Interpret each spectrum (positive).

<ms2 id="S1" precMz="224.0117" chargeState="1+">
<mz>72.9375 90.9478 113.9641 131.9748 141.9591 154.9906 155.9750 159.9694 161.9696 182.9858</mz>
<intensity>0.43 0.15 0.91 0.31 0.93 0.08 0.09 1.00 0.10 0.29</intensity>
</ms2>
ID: Reads as inorganic or metal-containing ion. (p = 0.80). Elutes at 4.5 min.

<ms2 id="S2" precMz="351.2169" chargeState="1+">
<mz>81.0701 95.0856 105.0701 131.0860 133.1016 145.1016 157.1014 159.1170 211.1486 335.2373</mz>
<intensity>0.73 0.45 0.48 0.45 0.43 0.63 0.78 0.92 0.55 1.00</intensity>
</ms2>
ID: Ion formula probably C20H31O5+. (p = 0.64). Elutes at 4.1 min.
Annotated peaks: 159.1170: C12H15+ (C8H16O5 lost); 157.1014: C12H13+ (C8H18O5 lost); 145.1016: C11H13+; 133.1016: C10H13+; 131.0860: C10H11+; 105.0701: C8H9+; 95.0856: C7H11+; 81.0701: C6H9+

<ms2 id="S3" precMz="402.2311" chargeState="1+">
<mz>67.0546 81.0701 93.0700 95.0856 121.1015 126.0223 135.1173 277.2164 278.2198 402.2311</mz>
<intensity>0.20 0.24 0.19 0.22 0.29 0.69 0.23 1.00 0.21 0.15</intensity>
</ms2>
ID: A weak lead: FA 18:3;O amide of taurine, C20H35NO5S, [M+H]+. (p = 0.62). Elutes at 4.5 min.
Annotated peaks: 402.2311: C20H36NO5S+ (precursor); 277.2164: C18H29O2+ (C2H7NO3S lost); 135.1173: C10H15+; 126.0223: C2H8NO3S+; 121.1015: C9H13+; 95.0856: C7H11+; 93.0700: C7H9+; 81.0701: C6H9+; 67.0546: C5H7+

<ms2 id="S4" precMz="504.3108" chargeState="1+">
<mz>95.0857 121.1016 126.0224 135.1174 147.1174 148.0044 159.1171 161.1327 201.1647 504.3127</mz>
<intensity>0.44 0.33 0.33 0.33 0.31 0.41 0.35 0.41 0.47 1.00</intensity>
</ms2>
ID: By mass alone: 161.1327 C12H17+, 159.1171 C12H15+, 147.1174 C11H15+, 135.1174 C10H15+, 121.1016 C9H13+, 95.0857 C7H11+. Ranked ion formulas (unconfirmed): C32H42NO4+, score 0.50. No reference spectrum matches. Elutes at 4.4 min.

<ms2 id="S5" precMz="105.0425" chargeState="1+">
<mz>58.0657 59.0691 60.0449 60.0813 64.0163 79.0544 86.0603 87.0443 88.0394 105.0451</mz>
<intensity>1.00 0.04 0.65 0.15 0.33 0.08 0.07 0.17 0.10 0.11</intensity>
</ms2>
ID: Ion formula C4H6N2Na+; adduct and structure open. Another ion of the same compound would help confirm this. Some main peaks are unassigned, so the spectrum may be mixed. Elutes at 4.4 min.

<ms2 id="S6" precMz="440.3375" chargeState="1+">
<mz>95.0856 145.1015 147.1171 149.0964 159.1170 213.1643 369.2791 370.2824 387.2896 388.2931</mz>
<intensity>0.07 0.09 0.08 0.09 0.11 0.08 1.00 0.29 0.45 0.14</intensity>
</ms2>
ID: Likely formula C25H42O5 ([M+NH4]+, ion C25H46NO5+). Likely class: Steroids and steroid derivatives. (p = 0.96). Elutes at 4.5 min.
Annotated peaks: 387.2896: C25H39O3+ (2 H2O + NH3 lost); 369.2791: C25H37O2+ (H9NO3 lost); 213.1643: C16H21+; 159.1170: C12H15+; 149.0964: C10H13O+; 147.1171: C11H15+; 145.1015: C11H13+; 95.0856: C7H11+
Chance of each structure for C25H42O5 [M+NH4]+: CC(CC(C)C1CCC2C3C(O)CC4CC(O)CCC4(C)C3CC(O)C12C)C(=O)O, p=0.06; CCC1C(O)C2C3CCC(C(C)CC(=O)O)C3(C)CC(O)C2C2(C)CCC(O)CC12, p=0.04; 7-Methyl-cholic acid, CC(CCC(=O)O)C1CCC2C3C(CC(O)C12C)C1(C)CCC(O)CC1CC3(C)O, p=0.03; not listed, p=0.87

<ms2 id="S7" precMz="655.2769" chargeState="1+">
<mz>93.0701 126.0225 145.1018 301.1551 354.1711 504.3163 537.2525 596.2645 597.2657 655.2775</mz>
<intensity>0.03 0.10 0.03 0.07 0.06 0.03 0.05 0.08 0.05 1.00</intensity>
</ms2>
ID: Ion formula probably C36H39N4O8+. This scan alone may not settle the call. (p = 0.78). Elutes at 4.3 min.
Annotated peaks: 655.2775: C36H39N4O8+ (precursor); 354.1711: C21H24NO4+; 301.1551: C17H21N2O3+; 145.1018: C11H13+; 93.0701: C7H9+

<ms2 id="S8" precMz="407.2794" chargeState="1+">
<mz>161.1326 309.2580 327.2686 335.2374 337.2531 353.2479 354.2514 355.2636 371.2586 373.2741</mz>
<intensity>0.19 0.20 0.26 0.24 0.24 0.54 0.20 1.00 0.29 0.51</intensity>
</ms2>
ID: Ion formula C24H39O5+; adduct and structure open. Likely class: Steroids and steroid derivatives. (p = 1.00). Elutes at 4.5 min.
Annotated peaks: 371.2586: C24H35O3+ (2 H2O lost); 353.2479: C24H33O2+ (3 H2O lost); 335.2374: C24H31O+ (H8O4 lost); 327.2686: C23H35O+ (CH4O4 lost); 309.2580: C23H33+ (CH6O5 lost); 161.1326: C12H17+

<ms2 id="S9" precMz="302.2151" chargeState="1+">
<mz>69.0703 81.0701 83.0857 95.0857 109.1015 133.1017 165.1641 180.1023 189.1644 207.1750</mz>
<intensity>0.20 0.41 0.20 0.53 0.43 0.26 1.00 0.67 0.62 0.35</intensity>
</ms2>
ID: Ion formula probably C16H32NO2S+. This scan alone may not settle the call. (p = 0.79). Elutes at 4.5 min.
Annotated peaks: 207.1750: C14H23O+ (C2H9NOS lost); 189.1644: C14H21+ (C2H11NO2S lost); 165.1641: C12H21+ (C4H11NO2S lost); 133.1017: C10H13+ (C6H19NO2S lost); 109.1015: C8H13+ (C8H19NO2S lost); 95.0857: C7H11+; 83.0857: C6H11+; 81.0701: C6H9+; 69.0703: C5H9+

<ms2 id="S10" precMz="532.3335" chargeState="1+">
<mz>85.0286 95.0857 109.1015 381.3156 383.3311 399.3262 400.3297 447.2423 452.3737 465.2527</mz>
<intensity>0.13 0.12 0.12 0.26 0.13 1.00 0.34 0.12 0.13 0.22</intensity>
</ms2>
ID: Ion formula probably C27H50NO7S+. This scan alone may not settle the call. Elutes at 4.3 min.

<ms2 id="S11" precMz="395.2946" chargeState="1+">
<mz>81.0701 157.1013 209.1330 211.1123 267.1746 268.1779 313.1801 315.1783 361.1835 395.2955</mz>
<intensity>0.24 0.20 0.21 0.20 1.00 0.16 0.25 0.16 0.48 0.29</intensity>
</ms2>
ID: Ion formula probably C27H39O2+. Another ion of the same compound would help confirm this. (p = 0.67). Elutes at 4.2 min.
Annotated peaks: 395.2955: C27H39O2+ (precursor); 267.1746: C19H23O+ (C8H16O lost); 211.1123: C15H15O+ (C12H24O lost); 209.1330: C16H17+ (C11H22O2 lost); 157.1013: C12H13+; 81.0701: C6H9+

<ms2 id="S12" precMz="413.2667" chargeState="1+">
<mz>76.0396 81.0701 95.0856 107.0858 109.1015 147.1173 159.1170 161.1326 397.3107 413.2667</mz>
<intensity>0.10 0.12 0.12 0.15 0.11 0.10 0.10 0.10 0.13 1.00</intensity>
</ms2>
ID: [M+Na]+ of C24H38O4; probably 12-Ketolithocholic acid, CC(CCC(=O)O)C1CCC2C3CCC4CC(O)CCC4(C)C3CC(=O)C12C or a near isomer. Likely class: Steroids and steroid derivatives. (p = 0.70). Elutes at 4.4 min.
Annotated peaks: 413.2667: C24H38NaO4+ (precursor); 161.1326: C12H17+; 159.1170: C12H15+; 147.1173: C11H15+; 109.1015: C8H13+; 107.0858: C8H11+; 95.0856: C7H11+; 81.0701: C6H9+
Chance of each structure for C24H38O4 [M+Na]+: 12-Ketolithocholic acid, CC(CCC(=O)O)C1CCC2C3CCC4CC(O)CCC4(C)C3CC(=O)C12C, p=0.25; 7alpha-hydroxy-3-oxo-5beta-cholan-24-oate, CC(CCC(=O)O)C1CCC2C3C(O)CC4CC(=O)CCC4(C)C3CCC12C, p=0.20; 6beta-Hydroxy-3-oxo-5beta-cholan-24-oic Acid, CC(CCC(=O)O)C1CCC2C3CC(O)C4CC(=O)CCC4(C)C3CCC12C, p=0.07; COC(=O)CC(C)C1CCC2C3C(O)CC4CC(=O)CCC4(C)C3CCC12C, p=0.03; 3beta-Hydroxy-11-oxo-5beta-cholan-24-oic Acid, CC(CCC(=O)O)C1CCC2C3CCC4CC(O)CCC4(C)C3C(=O)CC12C, p=0.03; not listed, p=0.42

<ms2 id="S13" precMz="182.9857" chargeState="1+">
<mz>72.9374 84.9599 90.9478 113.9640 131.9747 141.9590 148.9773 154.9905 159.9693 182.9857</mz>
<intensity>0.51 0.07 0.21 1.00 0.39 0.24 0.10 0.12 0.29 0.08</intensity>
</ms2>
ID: Reads as inorganic or metal-containing ion. (p = 0.80). Elutes at 4.3 min.

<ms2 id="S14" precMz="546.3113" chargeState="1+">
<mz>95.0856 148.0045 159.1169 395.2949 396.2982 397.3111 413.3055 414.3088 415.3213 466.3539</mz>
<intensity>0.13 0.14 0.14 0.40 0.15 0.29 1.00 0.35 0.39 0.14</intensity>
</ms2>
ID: Neutral losses: SO3 to 466.3539. By mass alone: 159.1169 C12H15+, 95.0856 C7H11+. No confident formula. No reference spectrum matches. Elutes at 4.5 min.

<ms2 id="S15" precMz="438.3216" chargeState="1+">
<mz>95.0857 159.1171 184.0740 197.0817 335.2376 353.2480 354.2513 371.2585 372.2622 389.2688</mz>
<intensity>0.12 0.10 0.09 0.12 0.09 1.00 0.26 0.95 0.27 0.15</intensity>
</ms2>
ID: Likely formula C25H40O5 ([M+NH4]+, ion C25H44NO5+). Likely class: Steroids and steroid derivatives. This scan alone may not settle the call. (p = 0.79). Elutes at 4.4 min.
Annotated peaks: 389.2688: C24H37O4+ (CH7NO lost); 371.2585: C24H35O3+ (CH9NO2 lost); 353.2480: C24H33O2+ (CH11NO3 lost); 335.2376: C24H31O+ (CH13NO4 lost); 197.0817: C10H13O4+; 159.1171: C12H15+; 95.0857: C7H11+

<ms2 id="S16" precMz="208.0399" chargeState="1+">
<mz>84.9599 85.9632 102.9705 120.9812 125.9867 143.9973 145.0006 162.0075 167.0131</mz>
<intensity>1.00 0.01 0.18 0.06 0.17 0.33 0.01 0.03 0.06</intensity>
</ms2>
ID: Likely calcium adduct ion: CaC7H10N3O2+. (p = 0.80). Elutes at 4.4 min.

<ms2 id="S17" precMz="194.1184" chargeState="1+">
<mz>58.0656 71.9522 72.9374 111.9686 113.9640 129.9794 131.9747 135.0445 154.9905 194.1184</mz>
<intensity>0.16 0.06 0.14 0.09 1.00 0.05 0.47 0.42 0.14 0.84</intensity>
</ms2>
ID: Ion formula probably C11H16NO2+. This scan alone may not settle the call. Some main peaks are unassigned, so the spectrum may be mixed. Elutes at 4.5 min.

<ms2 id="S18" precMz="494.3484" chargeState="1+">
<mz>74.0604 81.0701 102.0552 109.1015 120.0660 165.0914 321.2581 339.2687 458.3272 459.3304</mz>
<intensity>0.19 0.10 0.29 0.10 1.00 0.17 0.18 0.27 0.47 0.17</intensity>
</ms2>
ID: [M+H]+ of C28H47NO6; probably Thr-UDCA, CC(O)C(NC(=O)CCC(C)C1CCC2C3C(O)CC4CC(O)CCC4(C)C3CCC12C)C(=O)O or a near isomer. Likely class: Steroids and steroid derivatives. (p = 0.79). Elutes at 4.4 min.
Annotated peaks: 458.3272: C28H44NO4+ (2 H2O lost); 165.0914: C10H13O2+; 120.0660: C4H10NO3+; 109.1015: C8H13+; 102.0552: C4H8NO2+; 81.0701: C6H9+; 74.0604: C3H8NO+

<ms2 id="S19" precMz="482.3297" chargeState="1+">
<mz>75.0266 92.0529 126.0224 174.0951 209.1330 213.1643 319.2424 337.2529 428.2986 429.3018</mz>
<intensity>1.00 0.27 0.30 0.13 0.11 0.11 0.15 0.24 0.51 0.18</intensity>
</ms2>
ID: [M+H]+ of C27H47NO4S; a weak lead is CSCCNC(=O)CCC(C)C1CCC2C3C(O)CC4CC(O)CCC4(C)C3CC(O)C12C or something close to it. Likely class: Steroids and steroid derivatives. (p = 0.52). Elutes at 4.4 min.
Annotated peaks: 428.2986: C27H42NOS+ (3 H2O lost); 337.2529: C24H33O+ (C3H15NO3S lost); 319.2424: C24H31+ (C3H17NO4S lost); 213.1643: C16H21+; 209.1330: C16H17+; 174.0951: C8H16NOS+; 126.0224: C2H8NO3S+; 92.0529: C3H10NS+; 75.0266: C3H7S+
Chance of each structure for C27H47NO4S [M+H]+: CSCCNC(=O)CCC(C)C1CCC2C3C(O)CC4CC(O)CCC4(C)C3CC(O)C12C, p=0.40; CSCCNC(=O)CCC(C)C1CCC2C3C(O)C(O)C4CC(O)CCC4(C)C3CCC12C, p=0.13; not listed, p=0.47

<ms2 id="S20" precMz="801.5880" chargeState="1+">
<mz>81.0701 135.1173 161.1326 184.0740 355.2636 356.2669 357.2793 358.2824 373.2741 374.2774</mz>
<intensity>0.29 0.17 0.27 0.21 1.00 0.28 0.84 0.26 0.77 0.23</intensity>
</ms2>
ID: By mass alone: 161.1326 C12H17+, 135.1173 C10H15+, 81.0701 C6H9+. No confident formula. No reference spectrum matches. Elutes at 4.4 min.

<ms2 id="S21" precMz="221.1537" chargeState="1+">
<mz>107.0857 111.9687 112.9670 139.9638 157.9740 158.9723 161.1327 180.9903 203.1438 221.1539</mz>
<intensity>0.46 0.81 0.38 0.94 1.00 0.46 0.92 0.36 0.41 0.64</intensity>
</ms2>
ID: Likely formula C14H20O2 ([M+H]+, ion C14H21O2+). Some main peaks are unassigned, so the spectrum may be mixed. Elutes at 4.4 min.

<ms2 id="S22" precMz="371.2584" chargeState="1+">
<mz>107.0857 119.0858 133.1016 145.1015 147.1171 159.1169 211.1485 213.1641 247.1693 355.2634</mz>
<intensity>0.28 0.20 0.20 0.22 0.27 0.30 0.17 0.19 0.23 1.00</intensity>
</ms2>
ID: Ion formula C24H35O3+; adduct and structure open. Likely class: Steroids and steroid derivatives. (p = 1.00). Elutes at 4.2 min.
Annotated peaks: 247.1693: C16H23O2+ (C8H12O lost); 213.1641: C16H21+ (C8H14O3 lost); 211.1485: C16H19+ (C8H16O3 lost); 159.1169: C12H15+; 147.1171: C11H15+; 145.1015: C11H13+; 133.1016: C10H13+; 119.0858: C9H11+; 107.0857: C8H11+

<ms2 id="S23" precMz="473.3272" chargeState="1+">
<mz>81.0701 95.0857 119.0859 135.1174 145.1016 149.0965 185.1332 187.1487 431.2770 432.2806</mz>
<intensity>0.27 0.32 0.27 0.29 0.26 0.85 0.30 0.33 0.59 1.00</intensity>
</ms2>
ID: Likely formula C29H44O5 ([M+H]+, ion C29H45O5+). (p = 0.92). Elutes at 4.2 min.
Annotated peaks: 187.1487: C14H19+; 185.1332: C14H17+; 149.0965: C10H13O+; 145.1016: C11H13+; 135.1174: C10H15+; 119.0859: C9H11+; 95.0857: C7H11+; 81.0701: C6H9+

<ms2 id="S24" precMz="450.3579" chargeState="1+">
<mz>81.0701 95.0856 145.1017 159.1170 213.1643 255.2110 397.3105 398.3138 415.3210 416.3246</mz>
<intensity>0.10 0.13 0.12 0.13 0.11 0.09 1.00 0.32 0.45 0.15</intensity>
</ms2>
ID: Likely formula C27H44O4 ([M+NH4]+, ion C27H48NO4+). Likely class: Steroids and steroid derivatives. (p = 0.90). Elutes at 4.3 min.
Annotated peaks: 415.3210: C27H43O3+ (H2O + NH3 lost); 397.3105: C27H41O2+ (2 H2O + NH3 lost); 213.1643: C16H21+; 159.1170: C12H15+; 145.1017: C11H13+; 95.0856: C7H11+; 81.0701: C6H9+
Chance of each structure for C27H44O4 [M+NH4]+: 3beta,7alpha-Dihydroxy-5-cholestenoate, CC(CCCC(C)C1CCC2C3C(O)C=C4CC(O)CCC4(C)C3CCC12C)C(=O)O, p=0.17; CC(CCCC(C)C1CCC2C3=CCC4CC(O)CCC4(C)C3CC(O)C21C)C(=O)O (in silico), p=0.03; not listed, p=0.80

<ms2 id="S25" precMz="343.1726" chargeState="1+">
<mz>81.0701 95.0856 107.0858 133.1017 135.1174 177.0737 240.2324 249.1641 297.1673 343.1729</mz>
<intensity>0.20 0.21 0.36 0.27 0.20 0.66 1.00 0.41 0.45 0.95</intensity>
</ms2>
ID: Ion formula probably C21H27O2S+. (p = 0.58). Elutes at 4.2 min.
Annotated peaks: 343.1729: C21H27O2S+ (precursor); 297.1673: C20H25S+ (CH2O2 lost); 249.1641: C19H21+ (C2H6O2S lost); 177.0737: C11H13S+ (C10H14O2 lost); 135.1174: C10H15+; 133.1017: C10H13+; 107.0858: C8H11+; 95.0856: C7H11+; 81.0701: C6H9+

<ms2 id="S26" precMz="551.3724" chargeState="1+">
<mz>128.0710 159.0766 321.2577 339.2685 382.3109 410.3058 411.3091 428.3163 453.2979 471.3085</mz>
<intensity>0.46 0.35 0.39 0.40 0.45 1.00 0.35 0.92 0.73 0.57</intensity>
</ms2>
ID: Ion formula probably C27H55N2O7S+. Another ion of the same compound would help confirm this. (p = 0.54). Elutes at 4.2 min.
Annotated peaks: 382.3109: C26H40NO+ (CH15NO6S lost); 339.2685: C24H35O+; 321.2577: C16H37N2O2S+; 159.0766: C6H11N2O3+; 128.0710: C6H10NO2+

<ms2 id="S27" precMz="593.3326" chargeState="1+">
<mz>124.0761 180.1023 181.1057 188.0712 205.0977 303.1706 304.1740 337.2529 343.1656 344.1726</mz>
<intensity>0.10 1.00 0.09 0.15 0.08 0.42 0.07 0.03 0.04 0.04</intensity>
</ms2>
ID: [M+H]+ of C33H44N4O6; best candidate, uncertain: Urobilinogen, CCC1=C(C)C(Cc2[nH]c(Cc3[nH]c(CC4NC(=O)C(C)=C4CC)c(C)c3CCC(=O)O)c(CCC(=O)O)c2C)NC1=O. (p = 0.62). Elutes at 4.5 min.
Annotated peaks: 303.1706: C17H23N2O3+; 205.0977: C11H13N2O2+; 188.0712: C11H10NO2+; 180.1023: C10H14NO2+; 124.0761: C7H10NO+
Chance of each structure for C33H44N4O6 [M+H]+: Urobilinogen, CCC1=C(C)C(Cc2[nH]c(Cc3[nH]c(CC4NC(=O)C(C)=C4CC)c(C)c3CCC(=O)O)c(CCC(=O)O)c2C)NC1=O, p=0.62; CCC1=C(C)C(Cc2[nH]c(Cc3[nH]c(CC4NC(=O)C(CC)=C4C)c(C)c3CCC(=O)O)c(CCC(=O)O)c2C)NC1=O, p=0.06; not listed, p=0.32

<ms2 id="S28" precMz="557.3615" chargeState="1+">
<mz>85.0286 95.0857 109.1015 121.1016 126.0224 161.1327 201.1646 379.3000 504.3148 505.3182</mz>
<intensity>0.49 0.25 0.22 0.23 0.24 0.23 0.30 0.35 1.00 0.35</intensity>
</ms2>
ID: Likely formula C29H49NO6S ([M+NH4]+, ion C29H53N2O6S+). Likely class: Steroids and steroid derivatives. (p = 0.80). Elutes at 4.5 min.
Annotated peaks: 504.3148: C29H46NO4S+ (2 H2O + NH3 lost); 201.1646: C15H21+; 161.1327: C12H17+; 126.0224: C2H8NO3S+; 121.1016: C9H13+; 109.1015: C8H13+; 95.0857: C7H11+; 85.0286: C4H5O2+

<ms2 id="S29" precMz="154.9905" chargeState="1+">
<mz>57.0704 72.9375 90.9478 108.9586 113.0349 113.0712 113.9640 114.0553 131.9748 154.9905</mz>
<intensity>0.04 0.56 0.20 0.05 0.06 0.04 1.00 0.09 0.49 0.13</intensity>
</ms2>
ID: Reads as inorganic or metal-containing ion. (p = 0.80). Elutes at 4.3 min.

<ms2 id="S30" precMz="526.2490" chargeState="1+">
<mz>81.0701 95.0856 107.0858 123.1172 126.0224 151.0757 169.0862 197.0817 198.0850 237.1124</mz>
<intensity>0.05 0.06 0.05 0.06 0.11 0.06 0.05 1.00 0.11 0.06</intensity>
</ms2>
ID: By mass alone: 123.1172 C9H15+, 95.0856 C7H11+. No confident formula. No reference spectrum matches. Elutes at 4.4 min.

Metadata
Source: Mus musculus
Acquired on: Q-Exactive
Preparation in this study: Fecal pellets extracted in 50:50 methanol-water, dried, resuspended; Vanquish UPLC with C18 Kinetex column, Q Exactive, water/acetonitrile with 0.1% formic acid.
Material: feces
Data set: assorted dataset
Repository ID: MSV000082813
